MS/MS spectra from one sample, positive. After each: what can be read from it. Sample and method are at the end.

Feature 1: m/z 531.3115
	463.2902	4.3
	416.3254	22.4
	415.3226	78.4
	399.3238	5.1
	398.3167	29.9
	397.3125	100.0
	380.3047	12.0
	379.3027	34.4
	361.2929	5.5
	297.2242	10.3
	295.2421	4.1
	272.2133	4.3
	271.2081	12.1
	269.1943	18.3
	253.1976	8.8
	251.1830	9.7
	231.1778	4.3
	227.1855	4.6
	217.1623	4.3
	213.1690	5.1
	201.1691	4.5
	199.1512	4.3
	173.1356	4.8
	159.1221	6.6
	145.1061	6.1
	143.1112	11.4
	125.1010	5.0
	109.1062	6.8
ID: Tentative composition C27H48O8P+. A better scan would help confirm this. Some main peaks are unassigned, so the spectrum may be mixed. Observed at 285 s.

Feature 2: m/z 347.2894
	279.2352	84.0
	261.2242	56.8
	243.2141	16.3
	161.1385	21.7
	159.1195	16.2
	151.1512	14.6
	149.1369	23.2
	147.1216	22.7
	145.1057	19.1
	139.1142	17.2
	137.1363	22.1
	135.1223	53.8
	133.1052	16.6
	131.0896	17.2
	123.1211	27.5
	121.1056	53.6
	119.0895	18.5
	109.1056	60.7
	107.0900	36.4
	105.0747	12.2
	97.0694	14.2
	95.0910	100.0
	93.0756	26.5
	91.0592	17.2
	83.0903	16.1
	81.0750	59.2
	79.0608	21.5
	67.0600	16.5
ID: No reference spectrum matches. Formula: undetermined. Observed at 333 s.

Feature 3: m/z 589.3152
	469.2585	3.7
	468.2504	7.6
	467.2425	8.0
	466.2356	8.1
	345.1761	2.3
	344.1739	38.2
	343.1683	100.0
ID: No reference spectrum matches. Tentative formulas, best first: C29H50O10P+ (score 0.19, explains 100%). Observed at 262 s.

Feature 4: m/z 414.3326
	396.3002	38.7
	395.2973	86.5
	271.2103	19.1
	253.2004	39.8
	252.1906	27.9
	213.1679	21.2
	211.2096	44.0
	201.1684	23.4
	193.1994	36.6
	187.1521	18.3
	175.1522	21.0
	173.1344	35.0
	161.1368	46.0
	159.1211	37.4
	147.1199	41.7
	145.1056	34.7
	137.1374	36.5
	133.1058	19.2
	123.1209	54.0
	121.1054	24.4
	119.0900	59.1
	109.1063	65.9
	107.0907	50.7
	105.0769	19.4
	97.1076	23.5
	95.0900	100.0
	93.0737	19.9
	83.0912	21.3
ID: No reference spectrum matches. Formula: undetermined. Fragments with one fitting formula: 173.1344 C13H17+. Observed at 364 s.

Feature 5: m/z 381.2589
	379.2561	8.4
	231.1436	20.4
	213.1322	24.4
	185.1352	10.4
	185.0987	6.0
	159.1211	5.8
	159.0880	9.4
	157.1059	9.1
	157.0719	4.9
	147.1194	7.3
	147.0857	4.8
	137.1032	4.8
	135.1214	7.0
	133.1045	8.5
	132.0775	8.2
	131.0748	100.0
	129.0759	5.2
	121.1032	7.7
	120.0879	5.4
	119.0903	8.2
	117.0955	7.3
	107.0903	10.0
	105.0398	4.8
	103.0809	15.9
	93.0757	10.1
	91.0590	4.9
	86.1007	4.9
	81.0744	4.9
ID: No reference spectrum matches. Tentative formulas, best first: C21H37N2O2S+ (score 0.12, explains 57%). Fragments with one fitting formula: 121.1032 C9H13+. Observed at 267 s.

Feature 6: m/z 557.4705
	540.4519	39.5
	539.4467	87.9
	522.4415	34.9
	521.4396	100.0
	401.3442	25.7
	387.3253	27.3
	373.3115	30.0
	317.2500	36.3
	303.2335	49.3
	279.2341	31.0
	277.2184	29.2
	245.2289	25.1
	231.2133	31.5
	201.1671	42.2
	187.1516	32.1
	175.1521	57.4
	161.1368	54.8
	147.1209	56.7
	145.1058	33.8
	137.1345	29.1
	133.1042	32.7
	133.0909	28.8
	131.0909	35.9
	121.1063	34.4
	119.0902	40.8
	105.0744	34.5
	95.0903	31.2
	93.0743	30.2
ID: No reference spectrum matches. Formula: undetermined. Fragments with one fitting formula: 137.1345 C10H17+. Observed at 403 s.

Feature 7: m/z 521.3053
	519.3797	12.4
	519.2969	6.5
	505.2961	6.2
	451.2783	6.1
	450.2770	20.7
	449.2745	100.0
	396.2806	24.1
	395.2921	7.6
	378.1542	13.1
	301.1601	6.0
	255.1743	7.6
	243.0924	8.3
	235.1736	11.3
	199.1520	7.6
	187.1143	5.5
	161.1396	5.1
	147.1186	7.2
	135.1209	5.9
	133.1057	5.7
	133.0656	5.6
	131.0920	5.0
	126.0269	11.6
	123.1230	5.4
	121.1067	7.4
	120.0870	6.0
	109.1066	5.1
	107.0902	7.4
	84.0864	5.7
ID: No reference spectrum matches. Formula: undetermined. Fragments with one fitting formula: 161.1396 C6H17N4O+, 147.1186 C11H15+. Observed at 268 s.

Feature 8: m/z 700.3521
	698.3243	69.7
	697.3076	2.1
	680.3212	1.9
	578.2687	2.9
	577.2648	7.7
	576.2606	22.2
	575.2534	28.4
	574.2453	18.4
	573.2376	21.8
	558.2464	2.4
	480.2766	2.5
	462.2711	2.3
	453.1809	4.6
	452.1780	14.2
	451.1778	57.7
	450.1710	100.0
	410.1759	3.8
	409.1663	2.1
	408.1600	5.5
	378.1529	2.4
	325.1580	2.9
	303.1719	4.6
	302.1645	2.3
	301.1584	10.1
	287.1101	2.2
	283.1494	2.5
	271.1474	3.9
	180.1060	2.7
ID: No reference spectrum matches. Formula: undetermined. Observed at 258 s.

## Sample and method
Species: Mus musculus
Instrument: impact
Run details: time: day 21 post-infection; method: LC-MS C18 positive ESI, maXis Impact; latitude and longitude as deposited: 32.84 N, 117.26 W; treatment: uninfected control; infection phase: post; material: feces; extract: 50% methanol; health: healthy
Repository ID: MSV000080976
